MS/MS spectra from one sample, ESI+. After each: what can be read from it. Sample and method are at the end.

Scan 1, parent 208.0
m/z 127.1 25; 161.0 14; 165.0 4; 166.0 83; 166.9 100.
Reads as inorganic or metal-containing ion. Confidence 0.80. Retention 22.8 min.

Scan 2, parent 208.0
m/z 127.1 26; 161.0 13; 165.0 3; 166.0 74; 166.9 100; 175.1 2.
Reads as inorganic or metal-containing ion. A better scan would help confirm this. Confidence 0.78. Retention 22.9 min.

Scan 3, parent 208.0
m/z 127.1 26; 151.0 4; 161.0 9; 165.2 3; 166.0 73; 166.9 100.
Reads as inorganic or metal-containing ion. A better scan would help confirm this. Confidence 0.78. Retention 22.9 min.

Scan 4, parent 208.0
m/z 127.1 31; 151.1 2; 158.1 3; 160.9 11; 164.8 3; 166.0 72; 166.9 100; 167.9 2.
Reads as inorganic or metal-containing ion. A better scan would help confirm this. Confidence 0.78. Retention 22.9 min.

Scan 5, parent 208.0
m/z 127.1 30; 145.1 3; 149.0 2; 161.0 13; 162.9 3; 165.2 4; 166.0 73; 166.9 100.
Reads as inorganic or metal-containing ion. A better scan would help confirm this. Confidence 0.78. Retention 22.9 min.

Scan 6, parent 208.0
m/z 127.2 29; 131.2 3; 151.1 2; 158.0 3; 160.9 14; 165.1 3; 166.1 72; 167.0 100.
Reads as inorganic or metal-containing ion. A better scan would help confirm this. Confidence 0.78. Retention 22.9 min.

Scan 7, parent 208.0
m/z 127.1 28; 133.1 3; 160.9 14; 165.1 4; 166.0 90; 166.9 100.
Reads as inorganic or metal-containing ion. A better scan would help confirm this. Confidence 0.78. Retention 23.0 min.

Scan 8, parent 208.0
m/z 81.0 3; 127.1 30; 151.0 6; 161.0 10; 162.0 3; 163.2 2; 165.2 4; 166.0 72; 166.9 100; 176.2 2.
Reads as inorganic or metal-containing ion. A better scan would help confirm this. Confidence 0.78. Retention 23.0 min.

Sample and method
Source: Thalassiosira pseudonana
Mass spectrometer: Thermo Scientific LTQ FT Ultra
Preparation in this study: Extracts reconstituted in 90:10 water:acetonitrile; reverse-phase Synergi Fusion-RP column; LTQ FT Ultra, ESI positive, m/z 100-1000.
Study design: The study characterizes dissolved organic matter produced by the diatom Thalassiosira pseudonana using untargeted metabolomics. It profiles both intracellular (endo) and extracellular (exo) metabolites.
This injection: method: reverse phase LC, LTQ FT Ultra, ESI positive; extract: 90:10 water:acetonitrile
Dataset: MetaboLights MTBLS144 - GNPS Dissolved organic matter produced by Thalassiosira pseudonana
Tags: Thalassiosira pseudonana
